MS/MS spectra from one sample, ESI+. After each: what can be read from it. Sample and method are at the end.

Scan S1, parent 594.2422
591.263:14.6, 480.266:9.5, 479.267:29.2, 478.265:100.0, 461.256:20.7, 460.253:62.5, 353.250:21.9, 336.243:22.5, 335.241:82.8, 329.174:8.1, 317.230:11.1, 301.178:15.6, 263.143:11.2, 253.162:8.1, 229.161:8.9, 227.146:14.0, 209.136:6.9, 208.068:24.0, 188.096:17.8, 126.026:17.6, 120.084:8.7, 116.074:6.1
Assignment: Ion C26H44NO10S2+, likely [M+H]+ of C26H43NO10S2; structure open. Eluted at 4.1 min.
Chance of each structure for C26H43NO10S2 [M+H]+: CC(CCC(=O)NCCS(=O)(=O)O)C1CCC2C3C(=O)CC4CC(OS(=O)(=O)O)CCC4(C)C3CC(O)C12C (in silico), p=0.04 | CC(CCC(=O)NCCS(=O)(=O)O)C1CCC2C3C(OS(=O)(=O)O)CC4CC(=O)CCC4(C)C3CC(O)C12C (in silico), p=0.03 | CC(CCC(=O)NCCS(=O)(=O)O)C1CCC2C3C(O)CC4CC(=O)CCC4(C)C3CC(OS(=O)(=O)O)C12C (in silico), p=0.03 | not listed, p=0.90

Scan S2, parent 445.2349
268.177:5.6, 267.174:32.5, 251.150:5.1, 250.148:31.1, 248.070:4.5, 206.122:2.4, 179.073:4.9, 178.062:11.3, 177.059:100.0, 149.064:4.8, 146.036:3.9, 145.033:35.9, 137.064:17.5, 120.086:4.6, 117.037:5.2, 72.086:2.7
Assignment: Likely JBIR-94, COc1cc(CCC(=O)NCCCCNC(=O)CCc2ccc(O)c(OC)c2)ccc1O (C24H32N2O6, [M+H]+). Eluted at 4.1 min.
Chance of each structure for C24H32N2O6 [M+H]+: JBIR-94, COc1cc(CCC(=O)NCCCCNC(=O)CCc2ccc(O)c(OC)c2)ccc1O, p=0.74 | not listed, p=0.26

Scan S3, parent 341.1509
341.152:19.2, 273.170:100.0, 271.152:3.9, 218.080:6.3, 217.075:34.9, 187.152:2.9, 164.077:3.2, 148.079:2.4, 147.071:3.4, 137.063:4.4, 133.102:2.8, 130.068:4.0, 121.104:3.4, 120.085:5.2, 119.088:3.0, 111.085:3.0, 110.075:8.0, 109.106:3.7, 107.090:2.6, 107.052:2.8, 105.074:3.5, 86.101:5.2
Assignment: Tentative composition C17H22N2NaO4+. This ion alone may not settle the call. Some main peaks are unassigned, so the spectrum may be mixed. Eluted at 4.1 min.

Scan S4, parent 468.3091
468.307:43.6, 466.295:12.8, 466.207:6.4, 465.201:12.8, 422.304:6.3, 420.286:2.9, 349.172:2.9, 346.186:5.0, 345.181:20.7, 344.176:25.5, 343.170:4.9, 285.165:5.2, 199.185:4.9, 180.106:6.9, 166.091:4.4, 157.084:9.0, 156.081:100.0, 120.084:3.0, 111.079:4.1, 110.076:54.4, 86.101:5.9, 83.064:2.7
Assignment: Tentative composition C24H42N3O6+. A better scan would help confirm this. Eluted at 4.2 min.

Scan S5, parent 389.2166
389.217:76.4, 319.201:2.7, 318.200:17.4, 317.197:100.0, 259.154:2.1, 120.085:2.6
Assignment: Tentative composition C17H34NaO8+. Eluted at 4.2 min.
Chance of each structure for C17H34O8 [M+Na]+: CCCCOCCOCCOCCOCCOCCOCCC(=O)O, p=0.37 | not listed, p=0.63

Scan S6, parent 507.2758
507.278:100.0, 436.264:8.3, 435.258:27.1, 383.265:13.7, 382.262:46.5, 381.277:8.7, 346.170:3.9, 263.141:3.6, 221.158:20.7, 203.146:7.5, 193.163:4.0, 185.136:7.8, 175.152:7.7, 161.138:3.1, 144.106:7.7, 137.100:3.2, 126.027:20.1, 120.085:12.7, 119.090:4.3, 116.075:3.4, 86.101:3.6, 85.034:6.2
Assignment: Tentative composition C23H43N2O8S+. Eluted at 4.2 min.

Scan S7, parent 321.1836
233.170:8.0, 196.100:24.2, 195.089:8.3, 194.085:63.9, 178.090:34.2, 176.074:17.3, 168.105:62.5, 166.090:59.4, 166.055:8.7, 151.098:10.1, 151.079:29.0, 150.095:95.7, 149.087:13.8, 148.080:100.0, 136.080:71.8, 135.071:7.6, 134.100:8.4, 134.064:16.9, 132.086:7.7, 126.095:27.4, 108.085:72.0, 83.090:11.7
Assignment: Tentative composition C17H25N2O4+. This spectrum alone may not be enough to confirm it. Some main peaks are unassigned, so the spectrum may be mixed. Eluted at 4.2 min.

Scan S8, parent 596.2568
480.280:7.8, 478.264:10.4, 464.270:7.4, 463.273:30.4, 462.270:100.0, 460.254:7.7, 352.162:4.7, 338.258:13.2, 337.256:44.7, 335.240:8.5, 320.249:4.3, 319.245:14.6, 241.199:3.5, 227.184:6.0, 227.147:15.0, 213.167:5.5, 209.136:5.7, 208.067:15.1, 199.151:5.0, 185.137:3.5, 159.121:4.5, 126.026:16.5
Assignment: Tentatively 3-Sulfocholyltaurine, CC(CCC(=O)NCCS(=O)(=O)O)C1CCC2C3C(O)CC4CC(OS(=O)(=O)O)CCC4(C)C3CC(O)C12C or a related isomer (C26H45NO10S2, [M+H]+). Eluted at 4.2 min.
Chance of each structure for C26H45NO10S2 [M+H]+: 3-Sulfocholyltaurine, CC(CCC(=O)NCCS(=O)(=O)O)C1CCC2C3C(O)CC4CC(OS(=O)(=O)O)CCC4(C)C3CC(O)C12C, p=0.40 | CC(CCC(=O)NCCS(=O)(=O)O)C1CCC2C3C(OS(=O)(=O)O)CC4CC(O)CCC4(C)C3CC(O)C12C, p=0.13 | CC(CCC(=O)NCCS(=O)(=O)O)C1CCC2C3C(OS(=O)(=O)O)C(O)C4CC(O)CCC4(C)C3CCC12C, p=0.06 | not listed, p=0.41

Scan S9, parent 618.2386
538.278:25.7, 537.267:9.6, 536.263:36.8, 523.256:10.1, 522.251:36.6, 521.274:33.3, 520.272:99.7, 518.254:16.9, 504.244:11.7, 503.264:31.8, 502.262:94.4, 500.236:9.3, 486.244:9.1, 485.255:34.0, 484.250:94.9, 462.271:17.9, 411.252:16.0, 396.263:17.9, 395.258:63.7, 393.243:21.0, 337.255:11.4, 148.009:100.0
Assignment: Tentatively 3-Sulfocholyltaurine, CC(CCC(=O)NCCS(=O)(=O)O)C1CCC2C3C(O)CC4CC(OS(=O)(=O)O)CCC4(C)C3CC(O)C12C or a related isomer (C26H45NO10S2, [M+Na]+). Eluted at 4.2 min.
Chance of each structure for C26H45NO10S2 [M+Na]+: 3-Sulfocholyltaurine, CC(CCC(=O)NCCS(=O)(=O)O)C1CCC2C3C(O)CC4CC(OS(=O)(=O)O)CCC4(C)C3CC(O)C12C, p=0.13 | CC(CCC(=O)NCCS(=O)(=O)O)C1CCC2C3C(OS(=O)(=O)O)CC4CC(O)CCC4(C)C3CC(O)C12C, p=0.09 | CC(CCC(=O)NCCS(=O)(=O)O)C1CCC2C3C(OS(=O)(=O)O)C(O)C4CC(O)CCC4(C)C3CCC12C, p=0.07 | not listed, p=0.71

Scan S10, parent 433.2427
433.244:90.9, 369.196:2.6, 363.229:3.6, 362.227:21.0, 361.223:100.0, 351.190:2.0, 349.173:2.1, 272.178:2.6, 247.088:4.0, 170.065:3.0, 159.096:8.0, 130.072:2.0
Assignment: Ion C19H38NaO9+, likely [M+Na]+ of C19H38O9; structure open. Eluted at 4.3 min.
Chance of each structure for C19H38O9 [M+Na]+: CCCCOCCOCCOCCOCCOCCOCCOCCC(=O)O, p=0.23 | not listed, p=0.77

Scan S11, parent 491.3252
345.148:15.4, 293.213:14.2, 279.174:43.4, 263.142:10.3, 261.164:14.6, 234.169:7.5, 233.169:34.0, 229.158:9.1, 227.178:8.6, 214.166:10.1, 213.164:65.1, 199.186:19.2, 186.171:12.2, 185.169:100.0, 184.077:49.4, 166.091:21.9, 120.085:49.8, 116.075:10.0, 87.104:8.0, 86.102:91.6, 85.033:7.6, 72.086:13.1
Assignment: Ion C26H43N4O5+, likely [M+H]+ of C26H42N4O5; structure open. Some main peaks are unassigned, so the spectrum may be mixed. Eluted at 4.3 min.

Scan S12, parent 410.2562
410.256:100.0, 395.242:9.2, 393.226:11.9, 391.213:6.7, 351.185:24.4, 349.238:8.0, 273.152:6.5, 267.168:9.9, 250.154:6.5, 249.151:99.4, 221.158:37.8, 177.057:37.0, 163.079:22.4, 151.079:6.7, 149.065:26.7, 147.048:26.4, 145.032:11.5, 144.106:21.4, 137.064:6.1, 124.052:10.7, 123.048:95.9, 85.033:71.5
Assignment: Neutral losses: C3H9N to 351.185. Tentative composition C22H36NO6+. Eluted at 4.3 min.

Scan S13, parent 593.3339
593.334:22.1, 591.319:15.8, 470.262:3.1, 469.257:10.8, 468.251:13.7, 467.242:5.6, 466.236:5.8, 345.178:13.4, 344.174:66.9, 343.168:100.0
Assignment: Ion C33H45N4O6+, likely [M+H]+ of C33H44N4O6; structure open. Eluted at 4.4 min.
Chance of each structure for C33H44N4O6 [M+H]+: CCC1=C(C)C(=O)NC1CC1=NC(=Cc2[nH]c(CC3NC(=O)C(CC)C3C)c(C)c2CCC(=O)O)C(CCC(=O)O)=C1C (in silico), p=0.12 | CCC=C(C)C(Cc1[nH]c(C=C2N=C(CC3NC(=O)C(C)=C3CC)C(C)=C2CCC(=O)O)c(CCC(=O)O)c1C)NC=O, p=0.04 | not listed, p=0.84

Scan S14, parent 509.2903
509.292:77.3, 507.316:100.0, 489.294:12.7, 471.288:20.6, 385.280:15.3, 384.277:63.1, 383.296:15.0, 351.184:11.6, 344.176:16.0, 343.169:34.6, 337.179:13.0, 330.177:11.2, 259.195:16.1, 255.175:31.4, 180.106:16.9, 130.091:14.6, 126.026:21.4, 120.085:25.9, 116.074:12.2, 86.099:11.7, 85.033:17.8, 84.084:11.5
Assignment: Ion C23H45N2O8S+, likely [M+H]+ of C23H44N2O8S; structure open. A better scan would help confirm this. Eluted at 4.4 min.
Chance of each structure for C23H44N2O8S [M+H]+: C[N+](C)(C)CC(CC(=O)[O-])OC(=O)CCCCCCCCCCCCC(=O)NCCS(=O)(=O)O (in silico), p=0.18 | not listed, p=0.82

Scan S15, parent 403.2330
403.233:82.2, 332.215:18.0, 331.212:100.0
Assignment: Ion C18H36NaO8+, likely [M+Na]+ of C18H36O8; structure open. Eluted at 4.4 min.
Chance of each structure for C18H36O8 [M+Na]+: CC(O)COC(C)COC(C)COC(C)COC(C)COCCC(=O)O, p=0.30 | CCC(C)COCCOCCOCCOCCOCCOCCC(=O)O, p=0.12 | CC(O)COC(C)COC(C)COC(C)COC(C)COC(C)C(=O)O (in silico), p=0.03 | not listed, p=0.55

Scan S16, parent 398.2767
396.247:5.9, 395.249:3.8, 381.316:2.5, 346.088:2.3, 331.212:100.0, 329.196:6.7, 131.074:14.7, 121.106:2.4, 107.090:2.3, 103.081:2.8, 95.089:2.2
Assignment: Ion C18H40NO8+, likely [M+NH4]+ of C18H36O8; structure open. This ion alone may not settle the call. Eluted at 4.5 min.

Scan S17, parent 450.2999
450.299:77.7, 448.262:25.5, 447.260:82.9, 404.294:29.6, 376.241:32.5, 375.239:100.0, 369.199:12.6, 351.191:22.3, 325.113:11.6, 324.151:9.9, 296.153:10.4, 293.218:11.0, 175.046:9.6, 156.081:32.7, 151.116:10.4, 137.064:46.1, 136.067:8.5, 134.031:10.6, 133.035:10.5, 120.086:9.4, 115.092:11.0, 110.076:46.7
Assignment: Neutral losses: CH2O2 to 404.294. Tentative composition C24H40N3O5+. A better scan would help confirm this. Eluted at 4.5 min.

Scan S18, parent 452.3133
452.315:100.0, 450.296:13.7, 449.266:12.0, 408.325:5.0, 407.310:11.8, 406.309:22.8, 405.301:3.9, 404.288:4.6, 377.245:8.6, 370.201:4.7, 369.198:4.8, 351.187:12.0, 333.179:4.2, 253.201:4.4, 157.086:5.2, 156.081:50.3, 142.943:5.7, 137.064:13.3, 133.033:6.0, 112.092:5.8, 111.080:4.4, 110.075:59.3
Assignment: Neutral losses: CH2O2 to 406.309. The ion is C24H42N3O5+. A better scan would help confirm this. Eluted at 4.5 min.

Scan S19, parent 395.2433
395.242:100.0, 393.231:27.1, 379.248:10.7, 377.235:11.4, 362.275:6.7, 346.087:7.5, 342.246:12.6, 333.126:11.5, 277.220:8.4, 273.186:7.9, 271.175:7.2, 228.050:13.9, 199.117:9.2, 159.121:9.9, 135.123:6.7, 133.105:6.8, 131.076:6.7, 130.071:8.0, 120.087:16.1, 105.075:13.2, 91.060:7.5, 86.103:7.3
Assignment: Neutral losses: H2O to 377.235. Tentative composition C20H36NaO6+. A better scan would help confirm this. Eluted at 4.6 min.

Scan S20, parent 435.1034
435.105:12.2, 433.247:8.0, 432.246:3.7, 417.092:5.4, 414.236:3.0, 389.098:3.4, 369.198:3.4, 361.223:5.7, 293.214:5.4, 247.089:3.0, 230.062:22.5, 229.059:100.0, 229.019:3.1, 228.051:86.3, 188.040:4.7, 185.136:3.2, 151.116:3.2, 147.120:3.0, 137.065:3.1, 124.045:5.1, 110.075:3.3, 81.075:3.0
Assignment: Tentative formulas, best first: C23H19N2O5S+ (score 0.29, explains 68%). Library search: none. Eluted at 4.6 min.

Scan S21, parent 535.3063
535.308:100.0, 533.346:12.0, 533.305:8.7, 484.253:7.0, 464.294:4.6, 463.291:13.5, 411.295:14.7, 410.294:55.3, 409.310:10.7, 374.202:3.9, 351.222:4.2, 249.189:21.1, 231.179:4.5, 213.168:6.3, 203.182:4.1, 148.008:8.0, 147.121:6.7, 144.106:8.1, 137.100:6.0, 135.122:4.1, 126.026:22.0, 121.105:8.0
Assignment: Tentative composition C25H47N2O8S+. Eluted at 4.6 min.
Chance of each structure for C25H46N2O8S [M+H]+: C[N+](C)(C)CC(CC(=O)[O-])OC(=O)CCCCCCCC=CCCCCCC(=O)NCCS(=O)(=O)O (in silico), p=0.22 | not listed, p=0.78

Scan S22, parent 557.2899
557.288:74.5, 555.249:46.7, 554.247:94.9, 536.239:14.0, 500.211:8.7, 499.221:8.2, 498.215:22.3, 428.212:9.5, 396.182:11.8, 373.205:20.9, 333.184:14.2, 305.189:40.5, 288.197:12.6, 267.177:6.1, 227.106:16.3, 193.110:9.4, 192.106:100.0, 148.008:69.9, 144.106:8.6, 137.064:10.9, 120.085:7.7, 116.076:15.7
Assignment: Neutral losses: C3H9N to 498.215. Tentative composition C25H46N2NaO8S+. This ion alone may not settle the call. Eluted at 4.7 min.

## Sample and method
Organism: Mus musculus
Instrument: impact
Treatment: uninfected control
Health: healthy
Infection phase: post
Time: day 28 post-infection
Method: LC-MS C18 positive ESI, maXis Impact
Material: feces
Extract: 50% methanol
Latitude and longitude as deposited: 32.84 N, 117.26 W
Accession: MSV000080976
